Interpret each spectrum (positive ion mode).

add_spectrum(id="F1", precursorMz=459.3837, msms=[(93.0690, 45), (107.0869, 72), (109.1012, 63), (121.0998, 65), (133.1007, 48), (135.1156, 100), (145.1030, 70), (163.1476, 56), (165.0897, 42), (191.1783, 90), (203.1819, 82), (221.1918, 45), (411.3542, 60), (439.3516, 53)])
The ion is C30H51O3+. Retention time: 4.7 min.

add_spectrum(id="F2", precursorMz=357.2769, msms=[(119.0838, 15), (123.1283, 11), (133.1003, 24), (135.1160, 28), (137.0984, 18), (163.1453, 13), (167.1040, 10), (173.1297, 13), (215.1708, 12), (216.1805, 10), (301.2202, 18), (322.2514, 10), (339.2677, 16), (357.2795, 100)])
Ion formula probably C24H37O2+. Retention time: 4.7 min.

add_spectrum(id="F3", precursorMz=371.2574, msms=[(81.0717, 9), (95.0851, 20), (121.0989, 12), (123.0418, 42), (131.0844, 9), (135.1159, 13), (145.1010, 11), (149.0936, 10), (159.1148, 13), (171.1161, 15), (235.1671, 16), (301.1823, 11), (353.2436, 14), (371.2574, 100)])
Ion formula probably C24H35O3+. Retention time: 4.7 min.

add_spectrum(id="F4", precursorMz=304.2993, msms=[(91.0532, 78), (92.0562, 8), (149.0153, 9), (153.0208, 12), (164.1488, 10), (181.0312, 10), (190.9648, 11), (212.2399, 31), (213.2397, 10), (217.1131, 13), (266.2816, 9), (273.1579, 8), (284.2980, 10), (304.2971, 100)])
The ion is C21H38N+. Retention time: 4.7 min.

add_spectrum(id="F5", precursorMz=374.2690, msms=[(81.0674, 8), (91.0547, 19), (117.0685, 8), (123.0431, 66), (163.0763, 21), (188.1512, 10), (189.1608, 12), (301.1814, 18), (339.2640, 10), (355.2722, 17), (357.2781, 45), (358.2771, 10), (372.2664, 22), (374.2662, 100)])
Ion formula probably C23H36NO3+. Retention time: 4.7 min.

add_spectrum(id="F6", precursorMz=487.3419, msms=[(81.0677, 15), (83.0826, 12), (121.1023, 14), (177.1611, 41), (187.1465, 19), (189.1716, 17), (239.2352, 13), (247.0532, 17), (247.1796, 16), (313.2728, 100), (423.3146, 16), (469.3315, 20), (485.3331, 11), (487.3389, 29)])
The ion is C30H47O5+. Retention time: 4.8 min.

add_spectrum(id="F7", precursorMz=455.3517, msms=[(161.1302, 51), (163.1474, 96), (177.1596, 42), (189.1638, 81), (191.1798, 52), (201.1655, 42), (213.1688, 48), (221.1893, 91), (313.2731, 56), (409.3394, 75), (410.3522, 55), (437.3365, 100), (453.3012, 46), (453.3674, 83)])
The ion is C30H47O3+. Retention time: 4.8 min.

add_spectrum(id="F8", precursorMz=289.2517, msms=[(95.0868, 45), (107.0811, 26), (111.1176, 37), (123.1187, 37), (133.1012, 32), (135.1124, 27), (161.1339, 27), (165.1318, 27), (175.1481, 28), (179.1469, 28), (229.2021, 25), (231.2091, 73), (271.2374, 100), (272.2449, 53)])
Low-mass fragments fit 133.1012 C10H13+. No formula scored well. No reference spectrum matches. Retention time: 4.9 min.

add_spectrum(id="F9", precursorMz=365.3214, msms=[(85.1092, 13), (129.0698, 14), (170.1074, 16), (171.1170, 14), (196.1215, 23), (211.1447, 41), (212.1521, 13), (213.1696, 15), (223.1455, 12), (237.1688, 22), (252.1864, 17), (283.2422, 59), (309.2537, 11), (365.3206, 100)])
Low-mass fragments fit 171.1170 C13H15+, 129.0698 C10H9+. No formula scored well. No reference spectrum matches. Retention time: 4.9 min.

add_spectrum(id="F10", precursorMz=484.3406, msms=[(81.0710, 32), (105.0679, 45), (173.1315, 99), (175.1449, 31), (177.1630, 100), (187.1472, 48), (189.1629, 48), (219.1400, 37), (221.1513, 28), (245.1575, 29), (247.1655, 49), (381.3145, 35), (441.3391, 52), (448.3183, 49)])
Ion formula probably C30H46NO4+. This scan alone may not settle the call. Retention time: 4.9 min.

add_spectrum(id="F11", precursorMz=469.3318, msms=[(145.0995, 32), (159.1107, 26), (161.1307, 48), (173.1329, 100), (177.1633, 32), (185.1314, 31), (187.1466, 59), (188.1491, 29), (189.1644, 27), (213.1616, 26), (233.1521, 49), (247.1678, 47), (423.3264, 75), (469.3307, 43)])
The ion is C30H45O4+. Retention time: 4.9 min.

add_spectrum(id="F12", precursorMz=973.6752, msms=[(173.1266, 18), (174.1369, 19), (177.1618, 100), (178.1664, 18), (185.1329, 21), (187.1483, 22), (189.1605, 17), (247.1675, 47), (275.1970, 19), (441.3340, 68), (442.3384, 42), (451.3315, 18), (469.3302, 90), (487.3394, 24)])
Ion formula probably C60H93O10+. Retention time: 4.9 min.

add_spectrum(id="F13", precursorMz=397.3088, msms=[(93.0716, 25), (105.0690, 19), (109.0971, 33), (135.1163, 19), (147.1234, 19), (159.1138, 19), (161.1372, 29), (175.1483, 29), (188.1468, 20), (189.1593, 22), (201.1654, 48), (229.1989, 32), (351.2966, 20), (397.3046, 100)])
Low-mass fragments fit 147.1234 C5H15N4O+, 135.1163 C10H15+, 105.0690 C8H9+. No formula scored well. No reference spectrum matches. Retention time: 5.0 min.

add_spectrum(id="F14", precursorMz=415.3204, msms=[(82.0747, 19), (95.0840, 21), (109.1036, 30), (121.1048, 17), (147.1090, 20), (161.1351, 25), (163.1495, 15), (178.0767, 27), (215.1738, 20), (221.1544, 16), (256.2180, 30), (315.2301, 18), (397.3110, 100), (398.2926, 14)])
The ion is C27H43O3+. Some main peaks are unassigned, so the spectrum may be mixed. Retention time: 5.0 min.

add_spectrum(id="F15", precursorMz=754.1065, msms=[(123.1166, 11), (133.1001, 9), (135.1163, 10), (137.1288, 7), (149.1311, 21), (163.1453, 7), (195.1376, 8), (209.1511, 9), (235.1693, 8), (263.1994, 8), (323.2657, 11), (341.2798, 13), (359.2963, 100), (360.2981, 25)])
Low-mass fragments fit 149.1311 C11H17+, 135.1163 C10H15+, 133.1001 C10H13+, 123.1166 C9H15+. No formula scored well. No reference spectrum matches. Retention time: 5.1 min.

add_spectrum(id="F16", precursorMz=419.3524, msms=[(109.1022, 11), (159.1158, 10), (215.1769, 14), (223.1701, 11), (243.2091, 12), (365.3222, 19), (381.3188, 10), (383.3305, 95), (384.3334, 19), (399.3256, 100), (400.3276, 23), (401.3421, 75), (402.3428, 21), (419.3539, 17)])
The ion is C27H47O3+. Retention time: 5.1 min.

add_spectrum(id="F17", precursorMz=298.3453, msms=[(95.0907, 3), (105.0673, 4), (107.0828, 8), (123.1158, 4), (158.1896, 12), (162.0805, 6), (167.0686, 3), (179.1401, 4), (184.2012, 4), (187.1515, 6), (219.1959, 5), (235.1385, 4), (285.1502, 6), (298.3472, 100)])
Low-mass fragments fit 158.1896 C10H24N+. No formula scored well. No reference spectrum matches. Retention time: 5.1 min.

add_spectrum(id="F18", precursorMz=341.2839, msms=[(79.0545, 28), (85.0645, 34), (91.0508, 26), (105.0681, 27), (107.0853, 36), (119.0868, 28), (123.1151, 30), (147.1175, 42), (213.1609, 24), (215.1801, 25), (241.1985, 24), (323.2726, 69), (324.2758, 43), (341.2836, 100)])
The ion is C24H37O+. Some main peaks are unassigned, so the spectrum may be mixed. Retention time: 5.2 min.

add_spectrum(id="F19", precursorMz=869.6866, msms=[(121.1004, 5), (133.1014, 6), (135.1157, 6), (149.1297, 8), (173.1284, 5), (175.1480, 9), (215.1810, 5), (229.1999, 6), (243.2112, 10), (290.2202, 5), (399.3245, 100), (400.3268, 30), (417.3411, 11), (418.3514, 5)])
Ion formula probably C54H93O8+. Confidence 0.53. Retention time: 5.2 min.
Fragment ions: 399.3245: C27H43O2+; 243.2112: C18H27+; 175.1480: C13H19+; 135.1157: C10H15+; 133.1014: C10H13+; 121.1004: C9H13+

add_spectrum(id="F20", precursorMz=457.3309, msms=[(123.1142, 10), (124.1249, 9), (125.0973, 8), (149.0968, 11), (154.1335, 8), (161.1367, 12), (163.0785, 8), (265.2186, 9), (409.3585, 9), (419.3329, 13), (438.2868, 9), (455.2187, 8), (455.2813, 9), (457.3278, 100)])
Ion formula probably C29H45O4+. Retention time: 5.2 min.

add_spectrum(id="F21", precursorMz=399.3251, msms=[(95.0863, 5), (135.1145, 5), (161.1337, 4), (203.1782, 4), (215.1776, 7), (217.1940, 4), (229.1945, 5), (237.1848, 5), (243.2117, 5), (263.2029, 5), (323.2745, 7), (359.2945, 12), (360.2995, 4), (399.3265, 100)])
The ion is C27H43O2+. Retention time: 5.3 min.

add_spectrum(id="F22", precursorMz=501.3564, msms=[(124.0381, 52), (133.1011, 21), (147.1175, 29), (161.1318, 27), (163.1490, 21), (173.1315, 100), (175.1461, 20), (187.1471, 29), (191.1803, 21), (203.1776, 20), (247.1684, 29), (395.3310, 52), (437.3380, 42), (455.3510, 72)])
Likely formula C31H48O5 ([M+H]+, ion C31H49O5+). Class: Prenol lipids. Confidence 0.86. Retention time: 5.3 min.
Fragment ions: 455.3510: C30H47O3+ loss of CH2O2; 437.3380: C30H45O2+ loss of CH2O2 + H2O; 395.3310: C28H43O+ loss of C3H6O4; 247.1684: C16H23O2+; 203.1776: C15H23+; 187.1471: C14H19+; 173.1315: C13H17+; 161.1318: C12H17+; 133.1011: C10H13+

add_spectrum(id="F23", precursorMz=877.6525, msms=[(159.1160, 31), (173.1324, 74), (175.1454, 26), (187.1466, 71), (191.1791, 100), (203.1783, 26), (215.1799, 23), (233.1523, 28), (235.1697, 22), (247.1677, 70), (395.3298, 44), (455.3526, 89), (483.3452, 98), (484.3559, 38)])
Low-mass fragments fit 173.1324 C13H17+, 159.1160 C12H15+. No formula scored well. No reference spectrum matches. Retention time: 5.3 min.

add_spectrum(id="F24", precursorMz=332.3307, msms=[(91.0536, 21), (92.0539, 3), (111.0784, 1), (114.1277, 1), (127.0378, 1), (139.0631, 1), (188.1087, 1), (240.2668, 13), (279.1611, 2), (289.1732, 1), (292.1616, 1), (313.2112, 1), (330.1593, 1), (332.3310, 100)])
Tentatively Benzyl-dimethyl-tetradecylammonium, CCCCCCCCCCCCCC[N+](C)(C)Cc1ccccc1 or a related isomer (C23H42N, [M]+). Class: Benzene and substituted derivatives. Confidence 0.56. Retention time: 5.4 min.
Fragment ions: 332.3310: C23H42N+ (precursor); 240.2668: C16H34N+ loss of C7H8; 114.1277: C7H16N+; 91.0536: C7H7+
Structure candidates, most likely first: Benzyl-dimethyl-tetradecylammonium, CCCCCCCCCCCCCC[N+](C)(C)Cc1ccccc1 as [M]+ (56%); Piptamine(antibiotic), CCCCCCCCCCCCCCCN(C)Cc1ccccc1 as [M+H]+ (6%); N-benzylhexadecan-1-amine, CCCCCCCCCCCCCCCCNCc1ccccc1 as [M+H]+ (4%); none of these (34%)

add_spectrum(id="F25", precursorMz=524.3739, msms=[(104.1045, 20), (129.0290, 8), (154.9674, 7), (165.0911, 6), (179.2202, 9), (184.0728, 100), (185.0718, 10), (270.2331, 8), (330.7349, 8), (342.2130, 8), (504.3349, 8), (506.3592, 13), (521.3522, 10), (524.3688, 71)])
The ion is C26H55NO7P+. Class: Glycerophospholipids. This scan alone may not settle the call. Confidence 0.98. Retention time: 5.5 min.
Fragment ions: 524.3688: C26H55NO7P+ (precursor); 506.3592: C26H53NO6P+ loss of H2O; 184.0728: C5H15NO4P+; 165.0911: C10H13O2+

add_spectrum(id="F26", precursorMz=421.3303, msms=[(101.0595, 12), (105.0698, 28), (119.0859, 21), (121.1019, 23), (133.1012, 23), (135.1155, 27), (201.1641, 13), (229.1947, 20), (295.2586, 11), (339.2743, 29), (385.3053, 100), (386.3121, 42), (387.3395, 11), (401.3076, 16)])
Likely formula C26H44O4 ([M+H]+, ion C26H45O4+). Retention time: 5.6 min.

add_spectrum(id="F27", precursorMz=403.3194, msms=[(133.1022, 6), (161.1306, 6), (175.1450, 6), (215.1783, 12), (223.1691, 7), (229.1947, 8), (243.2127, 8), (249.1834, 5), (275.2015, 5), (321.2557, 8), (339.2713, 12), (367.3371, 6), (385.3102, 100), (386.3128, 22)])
The ion is C26H43O3+. This scan alone may not settle the call. Confidence 0.97. Retention time: 5.6 min.
Fragment ions: 385.3102: C26H41O2+ loss of H2O; 321.2557: C24H33+ loss of C2H10O3; 249.1834: C16H25O2+ loss of C10H18O; 229.1947: C17H25+ loss of C9H18O3; 223.1691: C14H23O2+ loss of C12H20O; 215.1783: C16H23+ loss of C10H20O3

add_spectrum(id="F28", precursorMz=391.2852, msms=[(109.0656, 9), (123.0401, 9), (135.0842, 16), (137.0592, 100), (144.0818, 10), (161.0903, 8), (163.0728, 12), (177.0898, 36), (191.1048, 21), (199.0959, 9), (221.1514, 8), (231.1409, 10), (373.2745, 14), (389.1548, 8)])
Ion formula probably C24H39O4+. Confidence 0.57. Retention time: 5.6 min.
Fragment ions: 373.2745: C24H37O3+ loss of H2O; 199.0959: C10H15O4+ loss of C14H24; 177.0898: C11H13O2+; 137.0592: C8H9O2+

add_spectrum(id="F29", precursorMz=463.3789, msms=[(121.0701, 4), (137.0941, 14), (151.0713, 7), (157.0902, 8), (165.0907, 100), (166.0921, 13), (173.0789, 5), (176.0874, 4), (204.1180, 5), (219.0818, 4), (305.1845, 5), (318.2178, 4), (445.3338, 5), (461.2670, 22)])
Likely formula C29H50O4 ([M+H]+, ion C29H51O4+). Class: Prenol lipids. Confidence 0.77. Retention time: 5.6 min.
Fragment ions: 165.0907: C10H13O2+
Structure candidates for C29H50O4 [M+H]+, most likely first: Cc1c(C)c2c(c(C)c1O)CCC(C)(CCCC(C)CC(O)CC(C)CCCC(C)(C)O)O2 (14%); Cc1c(C)c2c(c(C)c1O)CCC(C)(CCCC(C)CCCC(C)CCCC(C)(O)CO)O2 (in silico) (3%); Cc1c(C)c2c(c(C)c1O)CCC(C)(CCCC(C)CCCC(C)(O)CCCC(C)(C)O)O2 (3%); none of these (80%)
